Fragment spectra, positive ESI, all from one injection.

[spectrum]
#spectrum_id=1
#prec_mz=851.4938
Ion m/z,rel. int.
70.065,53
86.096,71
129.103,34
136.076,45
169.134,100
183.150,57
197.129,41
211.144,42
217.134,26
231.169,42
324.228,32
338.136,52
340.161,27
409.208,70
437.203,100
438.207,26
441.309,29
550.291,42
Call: Fragments with one fitting formula: 169.134 C9H17N2O+, 86.096 C5H12N+, 70.065 C4H8N+. Elutes at 5.1 min.

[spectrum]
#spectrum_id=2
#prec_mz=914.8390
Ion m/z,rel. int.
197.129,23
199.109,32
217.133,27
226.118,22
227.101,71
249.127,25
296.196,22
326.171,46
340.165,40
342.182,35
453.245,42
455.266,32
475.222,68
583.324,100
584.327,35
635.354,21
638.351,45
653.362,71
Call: Unknown. Elutes at 5.2 min.

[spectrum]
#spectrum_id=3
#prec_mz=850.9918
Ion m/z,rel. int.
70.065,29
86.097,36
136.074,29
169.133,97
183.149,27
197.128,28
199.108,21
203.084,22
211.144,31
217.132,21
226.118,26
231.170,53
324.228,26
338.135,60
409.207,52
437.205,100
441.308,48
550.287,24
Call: Fragments with one fitting formula: 169.133 C9H17N2O+, 86.097 C5H12N+, 70.065 C4H8N+. Elutes at 5.1 min.

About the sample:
Source given for the study: food metagenome
Instrument: maXis
Study design: Untargeted LC-MS/MS of peanut-based food products (peanut powder with amylase, corn-soy blends, ready-to-use supplementary food) extracted with ethanol or methanol. The design compares extraction solvents across products.
Preparation in this study: Food powders extracted with ethanol or methanol (10x dilution); C18 reversed-phase UHPLC, Bruker maXis Impact QTOF, positive mode LC-MS/MS.
Sample metadata: method: C18 RP-UHPLC maXis positive; extract: methanol; material: ready-to-use supplementary food
Study: Peanut powders and RUSF
